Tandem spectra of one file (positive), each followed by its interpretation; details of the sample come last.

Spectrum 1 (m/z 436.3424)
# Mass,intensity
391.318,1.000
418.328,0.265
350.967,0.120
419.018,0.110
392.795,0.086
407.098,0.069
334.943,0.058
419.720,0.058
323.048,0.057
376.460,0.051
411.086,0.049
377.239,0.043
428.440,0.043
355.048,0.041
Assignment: Best ion formula, uncertain: C26H46NO4+. Elutes at 1.8 min.

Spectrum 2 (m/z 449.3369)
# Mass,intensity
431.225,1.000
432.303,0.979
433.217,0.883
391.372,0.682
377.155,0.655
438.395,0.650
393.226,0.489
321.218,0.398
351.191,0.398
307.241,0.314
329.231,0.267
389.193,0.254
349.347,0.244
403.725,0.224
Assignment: Best ion formula, uncertain: C26H45N2O4+. Much of the strong signal is not assigned to this ion. Elutes at 2.6 min.

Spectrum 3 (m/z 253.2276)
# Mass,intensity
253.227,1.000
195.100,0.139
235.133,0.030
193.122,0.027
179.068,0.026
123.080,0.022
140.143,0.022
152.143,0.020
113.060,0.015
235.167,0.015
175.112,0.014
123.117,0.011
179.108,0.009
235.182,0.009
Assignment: By mass alone: 152.143 C10H18N+, 140.143 C9H18N+, 123.117 C9H15+, 123.080 C8H11O+. No confident formula. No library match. Elutes at 4.1 min.

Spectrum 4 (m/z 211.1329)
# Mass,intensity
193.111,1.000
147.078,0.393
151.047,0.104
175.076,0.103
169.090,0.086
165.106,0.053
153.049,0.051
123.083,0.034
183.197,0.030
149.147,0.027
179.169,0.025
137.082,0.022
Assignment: Composition C12H19O3+; not identified further. This scan alone may not settle the call. Much of the strong signal is not assigned to this ion. Elutes at 4.4 min.

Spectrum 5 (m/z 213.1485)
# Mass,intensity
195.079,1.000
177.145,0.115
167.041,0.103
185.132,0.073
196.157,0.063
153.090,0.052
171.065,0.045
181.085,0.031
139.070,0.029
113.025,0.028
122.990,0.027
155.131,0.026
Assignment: Composition C12H21O3+; not identified further. This scan alone may not settle the call. Much of the strong signal is not assigned to this ion. Elutes at 5.9 min.

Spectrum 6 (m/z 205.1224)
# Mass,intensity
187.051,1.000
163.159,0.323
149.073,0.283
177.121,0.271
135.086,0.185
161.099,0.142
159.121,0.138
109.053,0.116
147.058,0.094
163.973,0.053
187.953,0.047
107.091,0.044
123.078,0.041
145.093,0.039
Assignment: Composition C13H17O2+; not identified further. This scan alone may not settle the call. Much of the strong signal is not assigned to this ion. Elutes at 6.0 min.

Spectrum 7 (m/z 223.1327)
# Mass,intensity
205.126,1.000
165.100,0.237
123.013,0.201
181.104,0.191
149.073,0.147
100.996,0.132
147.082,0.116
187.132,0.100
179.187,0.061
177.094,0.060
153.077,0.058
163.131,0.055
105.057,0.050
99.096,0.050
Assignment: Best ion formula, uncertain: C13H19O3+. Elutes at 6.3 min.

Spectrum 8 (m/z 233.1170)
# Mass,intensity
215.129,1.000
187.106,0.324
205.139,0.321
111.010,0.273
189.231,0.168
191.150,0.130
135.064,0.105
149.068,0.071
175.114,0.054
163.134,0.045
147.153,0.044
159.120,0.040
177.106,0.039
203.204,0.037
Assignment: Composition C14H17O3+; not identified further. This scan alone may not settle the call. Much of the strong signal is not assigned to this ion. Elutes at 6.7 min.

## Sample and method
Organism or sample type: Homo sapiens
MS platform: LTQ Orbitrap Velos
Preparation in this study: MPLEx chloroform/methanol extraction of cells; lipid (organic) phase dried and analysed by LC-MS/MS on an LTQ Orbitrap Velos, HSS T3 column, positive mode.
Run details: treatment: icMERS-CoV infection; method: lipidomics LC-MS/MS, positive mode, HSS T3, LTQ Orbitrap Velos; material: primary lung fibroblasts; time: 0 h
Data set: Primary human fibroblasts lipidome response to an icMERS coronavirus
